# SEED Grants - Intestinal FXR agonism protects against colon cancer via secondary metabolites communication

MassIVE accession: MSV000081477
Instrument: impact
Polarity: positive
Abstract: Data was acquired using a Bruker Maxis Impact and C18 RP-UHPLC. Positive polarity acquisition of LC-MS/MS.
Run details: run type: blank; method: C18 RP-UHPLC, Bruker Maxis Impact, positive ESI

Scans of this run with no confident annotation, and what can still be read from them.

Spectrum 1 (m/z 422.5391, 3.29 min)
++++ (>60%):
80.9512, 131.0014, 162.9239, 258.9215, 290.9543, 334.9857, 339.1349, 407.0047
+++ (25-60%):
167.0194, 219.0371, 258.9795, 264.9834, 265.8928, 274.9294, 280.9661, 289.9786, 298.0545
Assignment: Likely inorganic or metal-containing ion. (p = 0.65)

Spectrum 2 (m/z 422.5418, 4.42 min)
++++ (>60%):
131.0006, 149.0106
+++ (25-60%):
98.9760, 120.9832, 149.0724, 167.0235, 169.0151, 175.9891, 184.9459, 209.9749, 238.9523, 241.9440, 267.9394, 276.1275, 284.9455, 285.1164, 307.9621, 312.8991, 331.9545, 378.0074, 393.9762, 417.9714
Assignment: Likely inorganic or metal-containing ion. (p = 0.65)

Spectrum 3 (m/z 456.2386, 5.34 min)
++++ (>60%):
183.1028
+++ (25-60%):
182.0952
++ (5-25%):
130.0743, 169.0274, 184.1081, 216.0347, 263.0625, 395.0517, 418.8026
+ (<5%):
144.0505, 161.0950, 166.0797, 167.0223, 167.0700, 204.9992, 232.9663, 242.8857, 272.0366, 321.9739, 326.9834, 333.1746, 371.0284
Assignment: Tentative composition C27H30N5O2+.

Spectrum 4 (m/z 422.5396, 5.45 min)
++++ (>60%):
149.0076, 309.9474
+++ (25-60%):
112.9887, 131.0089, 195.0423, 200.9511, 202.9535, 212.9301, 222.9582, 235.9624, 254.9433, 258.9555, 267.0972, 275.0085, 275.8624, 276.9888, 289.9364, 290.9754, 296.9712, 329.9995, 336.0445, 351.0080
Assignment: Likely inorganic or metal-containing ion. (p = 0.65)

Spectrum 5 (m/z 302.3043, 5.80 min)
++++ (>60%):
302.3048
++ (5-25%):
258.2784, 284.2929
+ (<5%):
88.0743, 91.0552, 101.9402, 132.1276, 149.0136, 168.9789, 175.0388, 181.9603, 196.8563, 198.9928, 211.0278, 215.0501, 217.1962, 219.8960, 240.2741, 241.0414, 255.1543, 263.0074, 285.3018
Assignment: Composition C18H40NO2+; not identified further.

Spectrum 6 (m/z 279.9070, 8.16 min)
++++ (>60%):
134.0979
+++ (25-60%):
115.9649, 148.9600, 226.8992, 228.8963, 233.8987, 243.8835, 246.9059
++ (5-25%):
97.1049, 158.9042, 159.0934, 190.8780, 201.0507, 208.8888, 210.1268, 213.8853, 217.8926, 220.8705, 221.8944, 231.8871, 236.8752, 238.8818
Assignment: Likely inorganic or metal-containing ion. (p = 0.65)

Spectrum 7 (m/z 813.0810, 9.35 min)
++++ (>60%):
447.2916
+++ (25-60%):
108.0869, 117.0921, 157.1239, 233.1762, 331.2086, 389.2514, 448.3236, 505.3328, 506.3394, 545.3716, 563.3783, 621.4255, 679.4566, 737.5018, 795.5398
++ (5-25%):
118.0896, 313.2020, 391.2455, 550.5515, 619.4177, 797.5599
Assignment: Unknown.

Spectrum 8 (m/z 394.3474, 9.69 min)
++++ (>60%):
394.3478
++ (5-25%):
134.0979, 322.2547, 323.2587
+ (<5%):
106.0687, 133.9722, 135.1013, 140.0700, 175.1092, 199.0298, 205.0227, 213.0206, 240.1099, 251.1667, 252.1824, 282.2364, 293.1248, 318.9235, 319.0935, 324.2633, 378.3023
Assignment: Composition C28H44N+; not identified further. This scan alone may not settle the call.

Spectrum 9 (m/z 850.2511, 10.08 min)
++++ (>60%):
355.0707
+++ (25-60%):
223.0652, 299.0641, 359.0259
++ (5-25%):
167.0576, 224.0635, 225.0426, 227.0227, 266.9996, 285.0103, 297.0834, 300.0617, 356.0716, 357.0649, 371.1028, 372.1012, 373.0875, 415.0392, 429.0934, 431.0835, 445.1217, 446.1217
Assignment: Likely siloxane background ion. This scan alone may not settle the call. (p = 0.93)

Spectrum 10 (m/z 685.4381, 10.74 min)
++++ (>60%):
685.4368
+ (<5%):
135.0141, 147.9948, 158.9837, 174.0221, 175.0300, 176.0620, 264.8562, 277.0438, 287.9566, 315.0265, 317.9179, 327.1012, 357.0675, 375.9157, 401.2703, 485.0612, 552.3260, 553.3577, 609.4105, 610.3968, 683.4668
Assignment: Tentative composition C42H63NaO4P+. This scan alone may not settle the call.

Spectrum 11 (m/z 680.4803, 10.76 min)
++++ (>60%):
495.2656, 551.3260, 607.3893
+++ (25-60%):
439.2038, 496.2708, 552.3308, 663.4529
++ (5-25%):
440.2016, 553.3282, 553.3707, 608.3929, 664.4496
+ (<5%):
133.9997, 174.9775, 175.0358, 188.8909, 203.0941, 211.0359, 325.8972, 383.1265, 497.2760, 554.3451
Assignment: [M+NH4]+ of C42H63O4P, probably Tris(2,4-di-tert-butylphenyl)phosphate, CC(C)(C)c1ccc(OP(=O)(Oc2ccc(C(C)(C)C)cc2C(C)(C)C)Oc2ccc(C(C)(C)C)cc2C(C)(C)C)c(C(C)(C)C)c1. Class: Organic phosphoric acids and derivatives. (p = 0.79).
Peaks:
- 439.2038: C26H32O4P+
- 495.2656: C30H40O4P+
- 551.3260: C34H48O4P+
- 607.3893: C38H56O4P+ (C4H11N lost)
- 663.4529: C42H64O4P+ (NH3 lost)
- 664.4496: C41H63NO4P+ (CH4 lost)
Possible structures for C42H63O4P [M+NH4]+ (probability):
- Tris(2,4-di-tert-butylphenyl)phosphate, CC(C)(C)c1ccc(OP(=O)(Oc2ccc(C(C)(C)C)cc2C(C)(C)C)Oc2ccc(C(C)(C)C)cc2C(C)(C)C)c(C(C)(C)C)c1: 79%
- something else: 21%

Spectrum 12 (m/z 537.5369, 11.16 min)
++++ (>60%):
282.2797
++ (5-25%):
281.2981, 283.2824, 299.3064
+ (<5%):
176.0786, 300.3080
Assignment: Ion C34H69N2O2+, likely [M+H]+ of C34H68N2O2; structure open. This scan alone may not settle the call. (p = 0.90).
Peaks:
- 282.2797: C18H36NO+
- 299.3064: C18H39N2O+
Possible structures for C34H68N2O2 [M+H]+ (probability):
- N-[2-(hexadecanoylamino)ethyl]hexadecanamide, CCCCCCCCCCCCCCCC(=O)NCCNC(=O)CCCCCCCCCCCCCCC: 45%
- something else: 55%

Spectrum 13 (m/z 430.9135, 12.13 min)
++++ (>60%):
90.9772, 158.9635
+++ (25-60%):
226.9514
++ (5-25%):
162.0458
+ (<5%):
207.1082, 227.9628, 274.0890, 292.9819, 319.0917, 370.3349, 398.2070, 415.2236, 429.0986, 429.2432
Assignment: Probably not a sample metabolite as such: salt cluster ion, C6H6O12Na7+. (p = 0.84)

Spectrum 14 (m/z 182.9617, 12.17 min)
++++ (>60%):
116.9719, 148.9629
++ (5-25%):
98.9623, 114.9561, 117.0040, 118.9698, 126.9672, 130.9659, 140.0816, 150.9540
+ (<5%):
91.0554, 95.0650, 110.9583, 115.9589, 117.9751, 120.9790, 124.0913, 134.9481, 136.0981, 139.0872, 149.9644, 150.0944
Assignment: Likely inorganic or metal-containing ion. (p = 0.80)

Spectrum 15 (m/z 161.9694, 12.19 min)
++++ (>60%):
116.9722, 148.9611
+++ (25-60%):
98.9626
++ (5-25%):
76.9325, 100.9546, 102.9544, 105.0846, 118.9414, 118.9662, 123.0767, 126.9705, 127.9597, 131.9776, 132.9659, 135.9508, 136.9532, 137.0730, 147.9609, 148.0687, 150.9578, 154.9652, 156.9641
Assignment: Likely inorganic or metal-containing ion. (p = 0.80)

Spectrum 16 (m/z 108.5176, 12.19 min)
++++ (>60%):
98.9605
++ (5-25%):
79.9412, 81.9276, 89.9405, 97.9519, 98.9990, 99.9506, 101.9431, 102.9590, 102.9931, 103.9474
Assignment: Likely inorganic or metal-containing ion. (p = 0.80)

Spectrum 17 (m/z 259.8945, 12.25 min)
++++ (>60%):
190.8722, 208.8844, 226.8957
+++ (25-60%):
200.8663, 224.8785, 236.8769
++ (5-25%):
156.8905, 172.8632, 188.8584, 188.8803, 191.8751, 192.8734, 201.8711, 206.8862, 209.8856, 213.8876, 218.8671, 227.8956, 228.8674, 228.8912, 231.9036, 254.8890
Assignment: Likely inorganic or metal-containing ion. (p = 0.80)

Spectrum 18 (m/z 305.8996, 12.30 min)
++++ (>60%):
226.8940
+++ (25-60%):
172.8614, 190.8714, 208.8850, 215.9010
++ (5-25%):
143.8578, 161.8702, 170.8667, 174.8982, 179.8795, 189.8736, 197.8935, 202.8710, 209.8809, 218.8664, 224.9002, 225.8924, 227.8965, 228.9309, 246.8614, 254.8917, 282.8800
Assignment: Likely inorganic or metal-containing ion. (p = 0.80)

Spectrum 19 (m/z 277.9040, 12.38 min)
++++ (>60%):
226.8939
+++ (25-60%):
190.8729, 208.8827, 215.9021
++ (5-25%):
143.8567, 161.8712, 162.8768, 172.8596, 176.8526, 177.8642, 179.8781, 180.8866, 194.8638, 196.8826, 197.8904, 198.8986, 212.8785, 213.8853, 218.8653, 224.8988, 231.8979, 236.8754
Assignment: Likely inorganic or metal-containing ion. (p = 0.80)

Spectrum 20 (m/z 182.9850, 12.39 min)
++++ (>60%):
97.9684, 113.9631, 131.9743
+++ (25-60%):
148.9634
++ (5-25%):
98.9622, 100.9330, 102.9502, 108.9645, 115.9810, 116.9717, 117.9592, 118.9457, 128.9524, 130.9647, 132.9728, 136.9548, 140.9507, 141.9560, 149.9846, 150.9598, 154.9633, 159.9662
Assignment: Likely inorganic or metal-containing ion. (p = 0.80)

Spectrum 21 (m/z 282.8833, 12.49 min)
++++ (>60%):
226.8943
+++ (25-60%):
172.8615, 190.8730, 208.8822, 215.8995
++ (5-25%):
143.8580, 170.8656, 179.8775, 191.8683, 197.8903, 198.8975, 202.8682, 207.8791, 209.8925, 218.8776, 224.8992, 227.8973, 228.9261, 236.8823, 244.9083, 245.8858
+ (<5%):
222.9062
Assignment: Likely inorganic or metal-containing ion. (p = 0.80)
